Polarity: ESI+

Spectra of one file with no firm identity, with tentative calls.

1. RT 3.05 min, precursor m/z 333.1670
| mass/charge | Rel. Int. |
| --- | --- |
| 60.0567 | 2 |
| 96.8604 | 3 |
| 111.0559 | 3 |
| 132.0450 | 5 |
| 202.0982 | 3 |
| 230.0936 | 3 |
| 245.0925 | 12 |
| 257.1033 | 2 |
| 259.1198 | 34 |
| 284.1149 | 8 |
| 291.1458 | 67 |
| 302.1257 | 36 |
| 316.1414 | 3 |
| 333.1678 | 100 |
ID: Best ion formula, uncertain: C15H21N6O3+. Estimated probability 0.71.
Peak assignments: 111.0559 = C5H7N2O+; 132.0450 = C8H6NO+; 202.0982 = C11H12N3O+ (loss of C4H9N3O2); 230.0936 = C12H12N3O2+ (loss of C3H9N3O); 245.0925 = C13H13N2O3+ (loss of C2H8N4); 259.1198 = C13H15N4O2+ (loss of C2H6N2O); 284.1149 = C14H14N5O2+ (loss of CH7NO); 291.1458 = C14H19N4O3+ (loss of CH2N2); 302.1257 = C14H16N5O3+ (loss of CH5N); 316.1414 = C15H18N5O3+ (loss of NH3); 333.1678 = C15H21N6O3+ precursor

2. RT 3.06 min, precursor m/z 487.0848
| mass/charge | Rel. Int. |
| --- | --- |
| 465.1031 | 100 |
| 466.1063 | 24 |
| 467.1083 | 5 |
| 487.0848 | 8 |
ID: Ion formula C21H20NaO12+; adduct and structure open. A better scan would help confirm this. Much of the strong signal is not assigned to this ion.

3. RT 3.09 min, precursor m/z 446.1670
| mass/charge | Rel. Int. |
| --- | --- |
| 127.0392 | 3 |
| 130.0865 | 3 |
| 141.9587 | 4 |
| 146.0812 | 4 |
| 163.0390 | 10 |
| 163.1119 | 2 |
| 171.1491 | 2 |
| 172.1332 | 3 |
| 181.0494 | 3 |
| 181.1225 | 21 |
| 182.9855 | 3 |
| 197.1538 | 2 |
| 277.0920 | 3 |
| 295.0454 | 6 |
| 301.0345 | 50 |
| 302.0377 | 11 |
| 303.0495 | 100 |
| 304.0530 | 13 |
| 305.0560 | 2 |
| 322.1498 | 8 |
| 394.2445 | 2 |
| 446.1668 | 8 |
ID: Ion formula C19H28NO11+; adduct and structure open. A better scan would help confirm this. Much of the strong signal is not assigned to this ion.

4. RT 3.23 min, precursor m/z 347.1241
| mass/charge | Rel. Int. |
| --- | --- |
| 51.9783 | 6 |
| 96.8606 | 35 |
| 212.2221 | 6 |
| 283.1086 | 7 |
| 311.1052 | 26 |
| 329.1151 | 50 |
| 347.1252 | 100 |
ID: Best ion formula, uncertain: C17H19N2O6+. Estimated probability 0.81.
Peak assignments: 283.1086 = C16H15N2O3+ (loss of CH2O2 + H2O); 311.1052 = C17H15N2O4+ (loss of 2 H2O); 329.1151 = C17H17N2O5+ (loss of H2O); 347.1252 = C17H19N2O6+ precursor
Structure candidates for C17H18N2O6 [M+H]+, most likely first: COc1cccc(C=NC(CO)C(O)c2ccc([N+](=O)[O-])cc2)c1O: 17%; COc1c(C)cc(-c2c(C(=O)O)c(N)[nH]c(=O)c2C(=O)O)c(C)c1C: 8%; other: 75%

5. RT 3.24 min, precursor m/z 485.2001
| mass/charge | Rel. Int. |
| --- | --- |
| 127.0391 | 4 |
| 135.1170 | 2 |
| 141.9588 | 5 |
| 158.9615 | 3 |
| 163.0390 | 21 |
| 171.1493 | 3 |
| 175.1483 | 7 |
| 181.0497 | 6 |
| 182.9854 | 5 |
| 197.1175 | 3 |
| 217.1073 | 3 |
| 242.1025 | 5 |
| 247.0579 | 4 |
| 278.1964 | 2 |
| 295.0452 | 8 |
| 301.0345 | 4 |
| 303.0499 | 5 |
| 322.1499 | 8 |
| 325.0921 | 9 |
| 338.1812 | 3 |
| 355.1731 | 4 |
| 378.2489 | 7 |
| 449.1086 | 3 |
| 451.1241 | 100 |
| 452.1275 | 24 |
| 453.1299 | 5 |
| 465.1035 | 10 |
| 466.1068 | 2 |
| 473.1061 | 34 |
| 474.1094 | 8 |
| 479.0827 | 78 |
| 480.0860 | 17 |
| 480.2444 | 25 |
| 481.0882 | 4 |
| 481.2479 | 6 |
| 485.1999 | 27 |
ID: Ion formula C21H34NaO11+; adduct and structure open. A better scan would help confirm this. Much of the strong signal is not assigned to this ion.

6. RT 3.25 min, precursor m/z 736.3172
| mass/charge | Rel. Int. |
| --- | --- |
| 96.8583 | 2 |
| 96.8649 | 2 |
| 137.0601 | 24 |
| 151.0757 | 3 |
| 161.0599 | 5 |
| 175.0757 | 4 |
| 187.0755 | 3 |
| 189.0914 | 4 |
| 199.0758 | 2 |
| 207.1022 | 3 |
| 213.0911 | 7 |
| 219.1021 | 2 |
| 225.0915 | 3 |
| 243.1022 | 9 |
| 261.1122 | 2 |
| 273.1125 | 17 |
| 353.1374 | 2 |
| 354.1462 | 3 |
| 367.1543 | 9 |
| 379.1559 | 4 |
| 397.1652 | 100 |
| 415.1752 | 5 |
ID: Tentative formulas, best first: C36H50NO15+ (97% of fragment height).

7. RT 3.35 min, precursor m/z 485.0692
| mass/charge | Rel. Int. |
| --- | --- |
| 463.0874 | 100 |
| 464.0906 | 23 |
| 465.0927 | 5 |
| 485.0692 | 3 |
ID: Ion formula C21H18NaO12+; adduct and structure open. A better scan would help confirm this. Much of the strong signal is not assigned to this ion.

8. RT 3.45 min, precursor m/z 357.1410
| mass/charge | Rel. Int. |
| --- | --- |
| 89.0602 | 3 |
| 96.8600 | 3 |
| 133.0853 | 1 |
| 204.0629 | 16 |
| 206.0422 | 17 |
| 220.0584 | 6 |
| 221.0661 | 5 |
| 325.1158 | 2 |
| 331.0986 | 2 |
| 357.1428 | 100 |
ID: Tentative formulas, best first: C14H21N4O7+ (85% of fragment height). Mass differences fit CH4O to 325.1158. Low-mass fragments fit 89.0602 C4H9O2+.

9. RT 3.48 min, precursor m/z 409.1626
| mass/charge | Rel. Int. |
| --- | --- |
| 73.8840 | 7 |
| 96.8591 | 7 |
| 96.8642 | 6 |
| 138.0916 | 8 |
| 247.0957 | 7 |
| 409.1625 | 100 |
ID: Ion formula C19H30KO7+; adduct and structure open. This ion alone may not settle the call.

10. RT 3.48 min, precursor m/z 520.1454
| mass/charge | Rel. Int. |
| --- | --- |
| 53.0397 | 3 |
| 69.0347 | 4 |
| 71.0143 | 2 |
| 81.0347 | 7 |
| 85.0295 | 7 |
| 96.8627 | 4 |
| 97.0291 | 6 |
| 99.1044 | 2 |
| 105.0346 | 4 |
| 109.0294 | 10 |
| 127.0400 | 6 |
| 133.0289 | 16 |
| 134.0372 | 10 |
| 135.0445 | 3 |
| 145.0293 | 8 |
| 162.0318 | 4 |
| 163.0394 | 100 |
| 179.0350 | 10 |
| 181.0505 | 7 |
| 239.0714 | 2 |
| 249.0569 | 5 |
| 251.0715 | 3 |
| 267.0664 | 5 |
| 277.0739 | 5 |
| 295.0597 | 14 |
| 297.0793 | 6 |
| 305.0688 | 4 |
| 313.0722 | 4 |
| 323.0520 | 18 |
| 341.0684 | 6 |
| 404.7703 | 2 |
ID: Ion C24H26NO12+, likely [M+NH4]+ of C24H22O12; structure open. Estimated probability 0.72.
Peak assignments: 81.0347 = C5H5O+; 85.0295 = C4H5O2+; 97.0291 = C5H5O2+; 109.0294 = C6H5O2+; 127.0400 = C6H7O3+; 133.0289 = C8H5O2+; 145.0293 = C9H5O2+; 163.0394 = C9H7O3+; 179.0350 = C9H7O4+; 181.0505 = C9H9O4+; 249.0569 = C16H9O3+; 267.0664 = C16H11O4+; 341.0684 = C18H13O7+ (loss of C6H13NO5)

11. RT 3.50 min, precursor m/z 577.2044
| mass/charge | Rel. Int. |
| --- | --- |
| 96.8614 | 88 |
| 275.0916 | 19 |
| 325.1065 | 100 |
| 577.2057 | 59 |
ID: Best ion formula, uncertain: C30H34NaO10+. Estimated probability 0.57.
Peak assignments: 325.1065 = C17H18NaO5+; 577.2057 = C30H34NaO10+ precursor

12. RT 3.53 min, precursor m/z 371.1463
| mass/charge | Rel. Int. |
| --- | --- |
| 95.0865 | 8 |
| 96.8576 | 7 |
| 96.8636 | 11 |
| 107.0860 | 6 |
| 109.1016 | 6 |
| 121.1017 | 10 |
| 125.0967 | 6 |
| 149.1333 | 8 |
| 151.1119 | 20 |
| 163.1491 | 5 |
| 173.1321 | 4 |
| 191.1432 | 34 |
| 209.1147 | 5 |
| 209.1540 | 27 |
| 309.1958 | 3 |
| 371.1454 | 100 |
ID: Tentative formulas, best first: C19H24NaO6+ (74% of fragment height). Low-mass fragments fit 163.1491 C12H19+, 149.1333 C11H17+, 125.0967 C8H13O+, 121.1017 C9H13+, 109.1016 C8H13+, 107.0860 C8H11+, 95.0865 C7H11+.

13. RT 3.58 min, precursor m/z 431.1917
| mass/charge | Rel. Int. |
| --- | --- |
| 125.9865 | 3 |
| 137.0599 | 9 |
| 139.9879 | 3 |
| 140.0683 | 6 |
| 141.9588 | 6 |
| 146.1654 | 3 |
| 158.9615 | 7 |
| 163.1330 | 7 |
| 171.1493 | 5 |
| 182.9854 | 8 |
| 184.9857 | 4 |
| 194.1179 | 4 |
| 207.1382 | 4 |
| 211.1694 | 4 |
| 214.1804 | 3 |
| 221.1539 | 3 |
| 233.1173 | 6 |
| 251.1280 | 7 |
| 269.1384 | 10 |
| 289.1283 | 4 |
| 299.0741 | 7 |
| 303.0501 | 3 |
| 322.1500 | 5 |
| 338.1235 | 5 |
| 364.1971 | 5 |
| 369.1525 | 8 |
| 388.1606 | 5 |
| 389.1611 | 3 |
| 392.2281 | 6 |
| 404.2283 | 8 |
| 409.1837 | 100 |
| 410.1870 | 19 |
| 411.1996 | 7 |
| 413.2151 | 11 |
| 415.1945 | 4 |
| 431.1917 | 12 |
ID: Best ion formula, uncertain: C20H31O10+. A better scan would help confirm this. Much of the strong signal is not assigned to this ion.

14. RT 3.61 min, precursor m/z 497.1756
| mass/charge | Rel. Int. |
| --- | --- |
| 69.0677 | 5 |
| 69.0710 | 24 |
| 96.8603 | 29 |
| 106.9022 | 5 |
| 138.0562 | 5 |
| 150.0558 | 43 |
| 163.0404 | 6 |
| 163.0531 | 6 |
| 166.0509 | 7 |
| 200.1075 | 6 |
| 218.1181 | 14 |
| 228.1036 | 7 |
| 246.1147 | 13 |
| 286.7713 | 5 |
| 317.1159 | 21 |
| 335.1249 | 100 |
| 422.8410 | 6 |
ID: Best ion formula, uncertain: C22H29N2O11+. Estimated probability 0.76.
Peak assignments: 69.0710 = C5H9+; 138.0562 = C7H8NO2+; 150.0558 = C8H8NO2+; 163.0404 = C9H7O3+; 166.0509 = C8H8NO3+; 200.1075 = C13H14NO+; 218.1181 = C13H16NO2+; 228.1036 = C14H14NO2+; 246.1147 = C14H16NO3+; 317.1159 = C16H17N2O5+ (loss of C6H12O6); 335.1249 = C16H19N2O6+ (loss of C6H10O5)

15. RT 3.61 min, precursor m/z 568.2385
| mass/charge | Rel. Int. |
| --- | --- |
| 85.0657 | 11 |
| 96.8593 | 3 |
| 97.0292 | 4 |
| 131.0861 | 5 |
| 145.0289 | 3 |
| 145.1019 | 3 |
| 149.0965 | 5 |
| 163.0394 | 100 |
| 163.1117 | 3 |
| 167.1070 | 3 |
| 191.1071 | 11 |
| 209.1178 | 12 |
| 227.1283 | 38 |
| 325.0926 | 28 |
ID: Ion C27H38NO12+, likely [M+NH4]+ of C27H34O12; structure open. Estimated probability 0.86.
Peak assignments: 85.0657 = C5H9O+; 131.0861 = C10H11+; 149.0965 = C10H13O+; 163.0394 = C9H7O3+; 191.1071 = C12H15O2+; 209.1178 = C12H17O3+; 227.1283 = C12H19O4+; 325.0926 = C15H17O8+
Structure candidates for C27H34O12 [M+NH4]+, most likely first: O=C(O)CC1CCC(=O)C1CC=CCCOC1OC(COC(=O)C=Cc2ccc(O)c(O)c2)C(O)C(O)C1O: 20%; other: 80%

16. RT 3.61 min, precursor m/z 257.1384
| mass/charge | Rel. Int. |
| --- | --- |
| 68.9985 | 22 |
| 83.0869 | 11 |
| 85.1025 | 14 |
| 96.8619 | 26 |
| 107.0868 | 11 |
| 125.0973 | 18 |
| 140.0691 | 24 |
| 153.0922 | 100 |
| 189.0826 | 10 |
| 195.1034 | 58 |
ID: Tentative formulas, best first: C13H21O5+ (50% of fragment height). Top candidate: [M+H]+ of C13H20O5. Assuming C13H21O5+: peaks explained: 195.1034 C11H15O3+, 153.0922 C9H13O2+, 125.0973 C8H13O+, 107.0868 C8H11+, 85.1025 C6H13+, 83.0869 C6H11+. Mass differences fit C5H8O4 to 125.0973.
